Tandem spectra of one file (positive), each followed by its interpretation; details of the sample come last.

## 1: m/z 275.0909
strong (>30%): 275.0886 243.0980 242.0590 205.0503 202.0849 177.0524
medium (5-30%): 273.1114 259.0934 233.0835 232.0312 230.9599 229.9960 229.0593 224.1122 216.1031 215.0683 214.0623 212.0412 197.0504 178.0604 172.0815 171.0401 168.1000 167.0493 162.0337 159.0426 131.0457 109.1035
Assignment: Ion formula probably C15H15O5+. Much of the strong signal is not assigned to this ion. RT = 238 s

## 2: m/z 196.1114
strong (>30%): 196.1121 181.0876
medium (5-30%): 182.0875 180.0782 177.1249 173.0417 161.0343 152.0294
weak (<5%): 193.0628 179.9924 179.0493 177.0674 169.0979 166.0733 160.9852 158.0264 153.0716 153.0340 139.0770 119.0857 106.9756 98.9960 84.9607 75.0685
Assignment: Ion formula probably C14H14N+. RT = 241 s

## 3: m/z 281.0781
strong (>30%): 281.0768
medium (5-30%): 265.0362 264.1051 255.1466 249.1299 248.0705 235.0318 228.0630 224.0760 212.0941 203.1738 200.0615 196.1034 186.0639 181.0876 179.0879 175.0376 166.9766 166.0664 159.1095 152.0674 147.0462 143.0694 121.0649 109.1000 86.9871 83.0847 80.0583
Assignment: Ion formula probably C15H14NaO4+. This scan alone may not settle the call. RT = 242 s

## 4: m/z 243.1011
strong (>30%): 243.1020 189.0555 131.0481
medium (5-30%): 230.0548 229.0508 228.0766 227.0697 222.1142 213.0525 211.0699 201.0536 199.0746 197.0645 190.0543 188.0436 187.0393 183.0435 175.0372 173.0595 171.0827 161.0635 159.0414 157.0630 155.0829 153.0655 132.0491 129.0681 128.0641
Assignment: Losses from the precursor: C3H6 to 201.0536, C4H8 to 187.0393. RT = 243 s

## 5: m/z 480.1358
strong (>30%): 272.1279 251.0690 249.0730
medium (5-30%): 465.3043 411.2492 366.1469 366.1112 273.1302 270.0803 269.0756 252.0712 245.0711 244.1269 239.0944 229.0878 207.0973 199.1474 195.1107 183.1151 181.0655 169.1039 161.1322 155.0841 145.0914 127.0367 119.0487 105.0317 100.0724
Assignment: Tentative formulas, best first: C26H21F3N3OS+ (93% of fragment height). Low-mass fragments fit 161.1322 C12H17+, 155.0841 C12H11+. RT = 243 s

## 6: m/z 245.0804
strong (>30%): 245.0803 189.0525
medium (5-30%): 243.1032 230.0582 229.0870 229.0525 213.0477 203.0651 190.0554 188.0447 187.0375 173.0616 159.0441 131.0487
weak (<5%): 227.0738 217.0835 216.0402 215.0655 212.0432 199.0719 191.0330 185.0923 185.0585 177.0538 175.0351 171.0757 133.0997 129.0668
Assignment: Ion C14H13O4+, likely [M+H]+ of C14H12O4; structure open. RT = 245 s

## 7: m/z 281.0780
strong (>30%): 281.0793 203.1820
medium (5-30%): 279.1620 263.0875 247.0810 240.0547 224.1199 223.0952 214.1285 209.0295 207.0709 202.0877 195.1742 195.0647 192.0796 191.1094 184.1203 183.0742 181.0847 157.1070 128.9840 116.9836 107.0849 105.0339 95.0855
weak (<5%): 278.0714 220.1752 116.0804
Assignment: Low-mass fragments fit 107.0849 C8H11+, 95.0855 C7H11+. RT = 246 s

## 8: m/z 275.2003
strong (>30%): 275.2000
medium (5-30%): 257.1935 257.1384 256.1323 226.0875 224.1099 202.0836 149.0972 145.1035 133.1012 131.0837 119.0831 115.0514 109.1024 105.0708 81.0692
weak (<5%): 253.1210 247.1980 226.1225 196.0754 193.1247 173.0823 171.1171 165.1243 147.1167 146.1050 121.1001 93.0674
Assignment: Ion formula C18H27O2+; adduct and structure open. RT = 247 s

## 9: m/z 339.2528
strong (>30%): 219.1741 [C15H23O+] 179.1431 [C12H19O+] 161.1324 [C12H17+]
medium (5-30%): 339.2556 220.1788 202.1701 201.1630 162.1359 159.1173 145.0994 133.1006 [C10H13+] 121.0976 119.0818 107.0862 105.0688 [C8H9+] 95.0838 81.0691 [C6H9+]
weak (<5%): 319.1580 237.1841 [C15H25O2+] 180.1438 178.1664 177.1255 175.1466 147.1184 131.0861 111.0814 93.0697 85.0652
Assignment: Ion formula probably C20H35O4+. This scan alone may not settle the call. Estimated probability 0.86. RT = 247 s

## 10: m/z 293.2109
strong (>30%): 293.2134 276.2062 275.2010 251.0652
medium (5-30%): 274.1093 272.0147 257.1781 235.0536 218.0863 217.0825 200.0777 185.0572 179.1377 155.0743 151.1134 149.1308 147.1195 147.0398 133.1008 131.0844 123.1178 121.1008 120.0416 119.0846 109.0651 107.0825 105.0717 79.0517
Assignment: Ion formula probably C18H29O3+. RT = 247 s

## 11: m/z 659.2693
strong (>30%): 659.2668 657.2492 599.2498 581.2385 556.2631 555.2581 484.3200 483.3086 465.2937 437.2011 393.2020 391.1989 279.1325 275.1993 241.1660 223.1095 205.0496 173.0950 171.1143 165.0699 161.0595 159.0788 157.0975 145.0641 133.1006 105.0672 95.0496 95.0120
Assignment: Low-mass fragments fit 133.1006 C10H13+, 95.0120 C5H3O2+. RT = 248 s

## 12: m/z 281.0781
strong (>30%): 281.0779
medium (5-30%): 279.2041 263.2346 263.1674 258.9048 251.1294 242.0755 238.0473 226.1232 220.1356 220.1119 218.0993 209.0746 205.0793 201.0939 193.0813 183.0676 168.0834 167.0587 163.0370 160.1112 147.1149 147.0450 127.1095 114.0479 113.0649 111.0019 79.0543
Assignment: Ion formula probably C15H14NaO4+. This scan alone may not settle the call. Much of the strong signal is not assigned to this ion. RT = 251 s

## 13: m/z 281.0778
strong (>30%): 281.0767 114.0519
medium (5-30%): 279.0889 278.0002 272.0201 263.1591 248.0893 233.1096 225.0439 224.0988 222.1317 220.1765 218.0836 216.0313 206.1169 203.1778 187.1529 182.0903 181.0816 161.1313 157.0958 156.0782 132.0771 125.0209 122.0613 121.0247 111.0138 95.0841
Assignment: Ion formula probably C15H14NaO4+. This scan alone may not settle the call. Much of the strong signal is not assigned to this ion. RT = 251 s

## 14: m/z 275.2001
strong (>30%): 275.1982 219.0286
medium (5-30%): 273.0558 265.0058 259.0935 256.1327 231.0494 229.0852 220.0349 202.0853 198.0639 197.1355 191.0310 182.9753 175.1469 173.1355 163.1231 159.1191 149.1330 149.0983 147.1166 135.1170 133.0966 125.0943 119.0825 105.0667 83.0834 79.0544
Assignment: Low-mass fragments fit 147.1166 C11H15+, 135.1170 C10H15+, 79.0544 C6H7+. RT = 252 s

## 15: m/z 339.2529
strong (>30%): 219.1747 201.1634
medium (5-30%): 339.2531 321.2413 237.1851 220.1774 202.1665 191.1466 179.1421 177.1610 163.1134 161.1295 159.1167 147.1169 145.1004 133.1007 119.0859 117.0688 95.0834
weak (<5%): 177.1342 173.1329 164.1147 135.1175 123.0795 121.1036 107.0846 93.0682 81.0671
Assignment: Ion formula probably C20H35O4+. This scan alone may not settle the call. RT = 254 s

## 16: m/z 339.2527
strong (>30%): 339.2549 [C20H35O4+ precursor] 219.1739 [C15H23O+] 201.1629
medium (5-30%): 321.2469 237.1833 [C15H25O2+] 220.1770 202.1651 177.1275 [C12H17O+] 163.1123 161.1320 [C12H17+] 160.1164 159.1168 [C12H15+] 147.1165 [C11H15+] 145.0991 133.1030 121.1000 [C9H13+] 119.0834 117.0687 [C9H9+] 107.0848 [C8H11+]
weak (<5%): 191.1781 177.1642 175.1487 173.1330 137.0967 131.0847 123.0798 [C8H11O+] 105.0705 85.0637
Assignment: Ion formula probably C20H35O4+. This scan alone may not settle the call. Estimated probability 0.90. RT = 255 s

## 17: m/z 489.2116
strong (>30%): 489.2124 [C26H33O9+ precursor] 427.2090 [C25H31O6+] 259.0968 161.0583 [C10H9O2+]
medium (5-30%): 472.2015 471.1975 [C26H31O8+] 453.1893 [C26H29O7+] 445.2206 [C25H33O7+] 443.2054 [C25H31O7+] 428.2135 425.1921 [C25H29O6+] 411.1742 409.2032 395.1470 [C23H23O6+] 369.1680 [C22H25O5+] 365.1798 351.1621 [C15H27O9+] 319.1686 [C22H23O2+] 229.0875 205.0507 185.0934 175.0728 159.0810 147.0797 [C10H11O+] 145.0654 133.0644 [C9H9O+] 121.0633 [C8H9O+] 95.0106
Assignment: Ion formula probably C26H33O9+. Estimated probability 0.59. RT = 255 s.
Structure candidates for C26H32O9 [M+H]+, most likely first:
- 0.06 isolimonoic acid, CC1(C)OCC2(C(O)CC(=O)O)C1CC(=O)C1(C)C2CCC2(C)C(c3ccoc3)OC(=O)C3OC321
- 0.04 Ichangin, CC(C)(O)C1CC(=O)C2(C)C(CCC3(C)C(c4ccoc4)OC(=O)C4OC432)C12COC(=O)CC2O
- 0.90 other

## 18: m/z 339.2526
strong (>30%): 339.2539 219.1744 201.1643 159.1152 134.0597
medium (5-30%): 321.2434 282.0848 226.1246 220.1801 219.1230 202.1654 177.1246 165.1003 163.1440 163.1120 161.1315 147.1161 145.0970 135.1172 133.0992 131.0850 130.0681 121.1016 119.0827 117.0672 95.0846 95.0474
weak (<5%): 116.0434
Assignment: Ion formula probably C20H35O4+. This scan alone may not settle the call. RT = 256 s

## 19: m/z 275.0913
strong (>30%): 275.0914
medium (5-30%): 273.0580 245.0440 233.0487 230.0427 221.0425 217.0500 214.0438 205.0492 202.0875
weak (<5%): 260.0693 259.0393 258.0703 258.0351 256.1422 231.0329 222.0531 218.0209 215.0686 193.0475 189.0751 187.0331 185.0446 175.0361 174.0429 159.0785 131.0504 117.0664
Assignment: Ion formula probably C15H15O5+. RT = 258 s

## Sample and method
Species: Citrus sinensis
Acquired on: maXis 4G
Preparation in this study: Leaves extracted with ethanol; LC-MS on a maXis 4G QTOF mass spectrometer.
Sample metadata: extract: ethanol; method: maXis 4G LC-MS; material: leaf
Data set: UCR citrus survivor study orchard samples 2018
